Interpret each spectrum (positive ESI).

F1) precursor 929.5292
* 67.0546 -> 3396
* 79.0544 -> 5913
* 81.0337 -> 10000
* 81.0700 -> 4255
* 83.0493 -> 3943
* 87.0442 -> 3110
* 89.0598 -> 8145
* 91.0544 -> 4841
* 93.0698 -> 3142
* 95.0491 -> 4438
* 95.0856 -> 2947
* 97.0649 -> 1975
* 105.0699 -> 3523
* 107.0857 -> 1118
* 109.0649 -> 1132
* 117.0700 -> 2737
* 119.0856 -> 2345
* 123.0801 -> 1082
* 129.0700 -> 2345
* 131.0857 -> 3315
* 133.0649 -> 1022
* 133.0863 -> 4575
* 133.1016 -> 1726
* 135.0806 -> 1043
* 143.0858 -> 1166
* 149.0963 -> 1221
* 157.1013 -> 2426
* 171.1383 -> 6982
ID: Low-mass fragments fit 171.1383 C10H19O2+, 157.1013 C12H13+, 149.0963 C10H13O+, 143.0858 C11H11+, 135.0806 C9H11O+, 131.0857 C10H11+, 129.0700 C10H9+, 119.0856 C9H11+, 117.0700 C9H9+, 109.0649 C7H9O+, 107.0857 C8H11+, 105.0699 C8H9+, 97.0649 C6H9O+, 95.0856 C7H11+, 95.0491 C6H7O+, 93.0698 C7H9+, 91.0544 C7H7+, 89.0598 C4H9O2+, 87.0442 C4H7O2+, 83.0493 C5H7O+, 81.0700 C6H9+, 81.0337 C5H5O+, 79.0544 C6H7+, 67.0546 C5H7+. Commonly read as 91.0544 (benzyl or tropylium), 89.0598 (polyethylene glycol unit), though other structures fit. Observed at 5.4 min.

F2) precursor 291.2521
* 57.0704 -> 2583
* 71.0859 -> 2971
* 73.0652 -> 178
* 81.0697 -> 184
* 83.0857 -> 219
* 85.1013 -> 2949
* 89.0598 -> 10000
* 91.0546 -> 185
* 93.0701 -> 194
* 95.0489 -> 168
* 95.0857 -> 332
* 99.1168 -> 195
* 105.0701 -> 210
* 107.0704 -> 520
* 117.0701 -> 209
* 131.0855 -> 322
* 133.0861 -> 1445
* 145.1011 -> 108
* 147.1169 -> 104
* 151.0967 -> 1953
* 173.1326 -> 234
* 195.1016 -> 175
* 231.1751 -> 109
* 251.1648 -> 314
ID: [M+H]+ of C16H34O4; a weak lead is 2-[2-(2-decoxyethoxy)ethoxy]ethanol, CCCCCCCCCCOCCOCCOCCO or something close to it. Class: Organooxygen compounds. Observed at 5.6 min.
Peaks: 57.0704: C4H9+ | 71.0859: C5H11+ | 85.1013: C6H13+ | 107.0704: C4H11O3+ loss of C12H24O | 151.0967: C6H15O4+ loss of C10H20
Possible structures for C16H34O4 [M+H]+ (probability): 0.33 2-[2-(2-decoxyethoxy)ethoxy]ethanol, CCCCCCCCCCOCCOCCOCCO | 0.04 2-[2-(2-decan-2-yloxyethoxy)ethoxy]ethanol, CCCCCCCCC(C)OCCOCCOCCO | 0.63 something else

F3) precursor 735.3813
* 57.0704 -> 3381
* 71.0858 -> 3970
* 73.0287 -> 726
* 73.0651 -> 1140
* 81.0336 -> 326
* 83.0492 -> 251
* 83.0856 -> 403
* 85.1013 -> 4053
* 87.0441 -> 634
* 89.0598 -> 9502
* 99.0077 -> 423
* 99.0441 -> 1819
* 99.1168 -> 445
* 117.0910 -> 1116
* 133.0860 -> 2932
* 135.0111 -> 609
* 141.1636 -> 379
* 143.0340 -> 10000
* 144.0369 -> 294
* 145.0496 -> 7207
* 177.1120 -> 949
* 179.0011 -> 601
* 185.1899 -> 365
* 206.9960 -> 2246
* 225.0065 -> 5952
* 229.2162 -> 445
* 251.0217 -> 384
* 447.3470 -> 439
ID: Low-mass fragments fit 117.0910 C6H13O2+, 99.0441 C5H7O2+, 89.0598 C4H9O2+, 87.0441 C4H7O2+, 85.1013 C6H13+, 73.0651 C4H9O+, 73.0287 C3H5O2+, 71.0858 C5H11+, 57.0704 C4H9+. Commonly read as 89.0598 (polyethylene glycol unit), though other structures fit. Observed at 5.9 min.

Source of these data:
Organism: Homo sapiens
Mass spectrometer: Q Exactive
Swab type: S1
Method: C18 RP-UHPLC Q Exactive positive
Material: feces
Extract: 100% water
Title: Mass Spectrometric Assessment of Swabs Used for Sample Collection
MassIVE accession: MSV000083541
